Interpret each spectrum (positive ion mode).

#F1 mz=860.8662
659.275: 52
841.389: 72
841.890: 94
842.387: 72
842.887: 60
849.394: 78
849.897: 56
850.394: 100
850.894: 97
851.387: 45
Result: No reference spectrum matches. No formula scored well. RT = 687 s

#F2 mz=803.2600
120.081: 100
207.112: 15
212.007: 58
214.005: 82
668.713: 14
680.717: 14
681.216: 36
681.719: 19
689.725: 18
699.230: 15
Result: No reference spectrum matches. No formula scored well. By mass alone: 120.081 C8H10N+. Often a marker: 120.081 (phenylalanine immonium); isomers are possible. RT = 668 s

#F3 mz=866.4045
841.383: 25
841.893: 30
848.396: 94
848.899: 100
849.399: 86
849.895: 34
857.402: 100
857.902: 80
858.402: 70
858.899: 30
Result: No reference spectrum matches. No formula scored well. Losses from the precursor: H2O to 848.396. RT = 687 s

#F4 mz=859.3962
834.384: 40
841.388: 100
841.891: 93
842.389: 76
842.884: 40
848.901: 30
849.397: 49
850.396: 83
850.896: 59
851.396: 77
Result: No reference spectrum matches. No formula scored well. Losses from the precursor: H2O to 841.388. RT = 654 s

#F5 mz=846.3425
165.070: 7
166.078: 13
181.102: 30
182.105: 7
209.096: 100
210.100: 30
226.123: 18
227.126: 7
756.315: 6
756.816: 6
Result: Ion formula probably C43H49N7NaO10+. Another ion of the same compound would help confirm this. RT = 720 s.
Annotated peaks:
  226.123 = C15H16NO+
  209.096 = C15H13O+
  181.102 = C14H13+
  166.078 = C13H10+•
  165.070 = C13H9+

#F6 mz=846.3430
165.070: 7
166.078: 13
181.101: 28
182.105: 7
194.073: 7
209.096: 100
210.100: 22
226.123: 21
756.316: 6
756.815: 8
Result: Ion formula probably C43H49N7NaO10+. Another ion of the same compound would help confirm this. RT = 706 s.
Annotated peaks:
  226.123 = C15H16NO+
  209.096 = C15H13O+
  181.101 = C14H13+
  166.078 = C13H10+•
  165.070 = C13H9+

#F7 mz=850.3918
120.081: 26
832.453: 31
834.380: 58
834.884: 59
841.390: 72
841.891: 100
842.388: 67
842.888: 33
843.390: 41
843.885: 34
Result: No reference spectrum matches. No formula scored well. By mass alone: 120.081 C8H10N+. Often a marker: 120.081 (phenylalanine immonium); isomers are possible. RT = 685 s

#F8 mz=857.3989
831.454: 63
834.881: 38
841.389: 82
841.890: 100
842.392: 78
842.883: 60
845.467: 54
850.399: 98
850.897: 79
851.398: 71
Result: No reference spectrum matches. No formula scored well. RT = 664 s

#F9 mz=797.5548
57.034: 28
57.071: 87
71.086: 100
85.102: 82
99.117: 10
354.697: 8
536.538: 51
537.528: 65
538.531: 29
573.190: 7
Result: Tentatively the lipid PI O-32:0 (C41H81O12P, [M+H]+). RT = 111 s.
Annotated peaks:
  537.528 = C35H69O3+
  99.117 = C7H15+
  85.102 = C6H13+
  71.086 = C5H11+
  57.071 = C4H9+
  57.034 = C3H5O+

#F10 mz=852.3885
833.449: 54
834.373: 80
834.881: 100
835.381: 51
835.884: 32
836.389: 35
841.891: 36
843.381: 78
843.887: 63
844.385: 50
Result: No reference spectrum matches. No formula scored well. RT = 644 s

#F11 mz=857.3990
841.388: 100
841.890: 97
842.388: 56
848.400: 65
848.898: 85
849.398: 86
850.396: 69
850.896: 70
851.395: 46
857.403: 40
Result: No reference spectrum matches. No formula scored well. RT = 667 s

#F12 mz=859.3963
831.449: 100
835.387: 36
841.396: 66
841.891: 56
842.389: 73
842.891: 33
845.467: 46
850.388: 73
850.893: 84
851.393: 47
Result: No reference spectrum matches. No formula scored well. RT = 638 s

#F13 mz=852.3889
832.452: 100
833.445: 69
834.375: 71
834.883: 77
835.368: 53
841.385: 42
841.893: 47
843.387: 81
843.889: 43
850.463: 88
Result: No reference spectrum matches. No formula scored well. Losses from the precursor: NH3 to 835.368. RT = 639 s

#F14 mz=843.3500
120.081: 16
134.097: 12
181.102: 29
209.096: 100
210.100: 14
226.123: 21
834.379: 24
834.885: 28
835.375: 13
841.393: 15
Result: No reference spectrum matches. No formula scored well. By mass alone: 134.097 C9H12N+, 120.081 C8H10N+. Often a marker: 120.081 (phenylalanine immonium); isomers are possible. RT = 695 s

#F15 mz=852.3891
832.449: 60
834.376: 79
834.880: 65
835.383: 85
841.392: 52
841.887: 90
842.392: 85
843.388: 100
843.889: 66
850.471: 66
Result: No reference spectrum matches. No formula scored well. RT = 664 s

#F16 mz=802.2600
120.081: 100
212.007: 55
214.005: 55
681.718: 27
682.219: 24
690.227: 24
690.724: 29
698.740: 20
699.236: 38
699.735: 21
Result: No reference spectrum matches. No formula scored well. By mass alone: 120.081 C8H10N+. Often a marker: 120.081 (phenylalanine immonium); isomers are possible. RT = 674 s

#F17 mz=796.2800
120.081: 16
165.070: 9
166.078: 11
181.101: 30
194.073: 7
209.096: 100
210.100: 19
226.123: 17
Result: Ion formula probably C40H46NO16+. RT = 762 s.
Annotated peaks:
  226.123 = C15H16NO+
  209.096 = C15H13O+
  181.101 = C14H13+
  166.078 = C13H10+•
  165.070 = C13H9+

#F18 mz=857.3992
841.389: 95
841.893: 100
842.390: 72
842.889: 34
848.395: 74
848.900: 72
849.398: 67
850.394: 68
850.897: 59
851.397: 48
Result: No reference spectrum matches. No formula scored well. RT = 668 s

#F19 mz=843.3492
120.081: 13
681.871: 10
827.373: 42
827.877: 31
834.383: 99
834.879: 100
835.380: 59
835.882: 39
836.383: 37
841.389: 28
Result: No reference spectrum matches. No formula scored well. By mass alone: 120.081 C8H10N+. RT = 645 s

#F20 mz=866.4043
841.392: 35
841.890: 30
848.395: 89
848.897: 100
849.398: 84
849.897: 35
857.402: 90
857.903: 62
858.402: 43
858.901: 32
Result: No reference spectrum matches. No formula scored well. Losses from the precursor: H2O to 848.395. RT = 674 s

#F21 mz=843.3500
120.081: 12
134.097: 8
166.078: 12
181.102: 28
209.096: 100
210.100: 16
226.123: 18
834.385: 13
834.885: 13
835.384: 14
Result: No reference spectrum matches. No formula scored well. By mass alone: 134.097 C9H12N+, 120.081 C8H10N+. RT = 696 s

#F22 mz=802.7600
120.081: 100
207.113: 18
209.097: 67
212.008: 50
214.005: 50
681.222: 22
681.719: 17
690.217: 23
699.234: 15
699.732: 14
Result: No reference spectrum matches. No formula scored well. By mass alone: 120.081 C8H10N+. Often a marker: 120.081 (phenylalanine immonium); isomers are possible. RT = 692 s

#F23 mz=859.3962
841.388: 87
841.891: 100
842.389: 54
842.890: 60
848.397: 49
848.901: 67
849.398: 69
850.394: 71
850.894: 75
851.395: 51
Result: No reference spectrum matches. No formula scored well. Losses from the precursor: H2O to 841.388. RT = 655 s

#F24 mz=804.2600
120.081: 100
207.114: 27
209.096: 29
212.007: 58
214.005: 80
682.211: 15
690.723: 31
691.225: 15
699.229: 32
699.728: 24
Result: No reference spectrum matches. No formula scored well. By mass alone: 120.081 C8H10N+. Often a marker: 120.081 (phenylalanine immonium); isomers are possible. RT = 682 s

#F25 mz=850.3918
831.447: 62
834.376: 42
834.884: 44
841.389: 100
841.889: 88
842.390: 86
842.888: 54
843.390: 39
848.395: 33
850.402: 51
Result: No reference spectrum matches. No formula scored well. RT = 698 s

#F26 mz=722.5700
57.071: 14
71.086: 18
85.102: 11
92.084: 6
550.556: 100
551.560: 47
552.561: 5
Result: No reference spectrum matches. No formula scored well. By mass alone: 85.102 C6H13+, 71.086 C5H11+, 57.071 C4H9+. RT = 112 s

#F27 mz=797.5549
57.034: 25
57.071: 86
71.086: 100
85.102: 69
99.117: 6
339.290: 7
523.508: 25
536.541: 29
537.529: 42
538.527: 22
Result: Tentatively the lipid PI O-32:0 (C41H81O12P, [M+H]+). RT = 113 s.
Annotated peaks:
  339.290 = C21H39O3+
  99.117 = C7H15+
  85.102 = C6H13+
  71.086 = C5H11+
  57.071 = C4H9+
  57.034 = C3H5O+

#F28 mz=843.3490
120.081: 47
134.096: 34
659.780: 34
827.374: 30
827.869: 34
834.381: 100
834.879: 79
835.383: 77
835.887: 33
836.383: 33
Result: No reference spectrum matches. No formula scored well. By mass alone: 134.096 C9H12N+, 120.081 C8H10N+. Often a marker: 120.081 (phenylalanine immonium); isomers are possible. RT = 673 s

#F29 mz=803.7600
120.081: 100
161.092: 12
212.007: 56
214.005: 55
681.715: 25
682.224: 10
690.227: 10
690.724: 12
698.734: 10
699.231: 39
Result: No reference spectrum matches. No formula scored well. By mass alone: 161.092 C6H13N2O3+, 120.081 C8H10N+. Often a marker: 120.081 (phenylalanine immonium); isomers are possible. RT = 678 s

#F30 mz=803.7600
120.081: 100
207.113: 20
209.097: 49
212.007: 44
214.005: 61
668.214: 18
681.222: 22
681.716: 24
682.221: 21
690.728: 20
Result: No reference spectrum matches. No formula scored well. By mass alone: 120.081 C8H10N+. Often a marker: 120.081 (phenylalanine immonium); isomers are possible. RT = 690 s

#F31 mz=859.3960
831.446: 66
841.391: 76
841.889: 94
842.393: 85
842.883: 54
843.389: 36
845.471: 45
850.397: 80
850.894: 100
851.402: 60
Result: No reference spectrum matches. No formula scored well. Losses from the precursor: H2O to 841.391. RT = 651 s

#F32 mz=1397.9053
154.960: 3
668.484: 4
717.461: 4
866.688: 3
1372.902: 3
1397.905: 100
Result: Ion formula probably C77H130NaO20+. A better scan would help confirm this. RT = 790 s

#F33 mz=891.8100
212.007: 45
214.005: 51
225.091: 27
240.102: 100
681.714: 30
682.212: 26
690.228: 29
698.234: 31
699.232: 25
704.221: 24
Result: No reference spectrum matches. No formula scored well. RT = 694 s

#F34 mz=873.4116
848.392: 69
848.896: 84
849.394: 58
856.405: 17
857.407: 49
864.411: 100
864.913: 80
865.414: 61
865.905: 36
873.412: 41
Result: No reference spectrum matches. No formula scored well. RT = 650 s

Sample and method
Source: Theonella swinhoei
Mass spectrometer: Q Exactive
Study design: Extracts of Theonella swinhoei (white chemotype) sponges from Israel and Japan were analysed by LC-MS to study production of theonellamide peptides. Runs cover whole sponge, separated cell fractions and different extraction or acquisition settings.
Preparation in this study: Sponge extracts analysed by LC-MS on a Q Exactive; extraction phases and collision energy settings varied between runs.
This injection: extract: 2-phase extraction
Project: Theonella swinhoei (white chemotype)
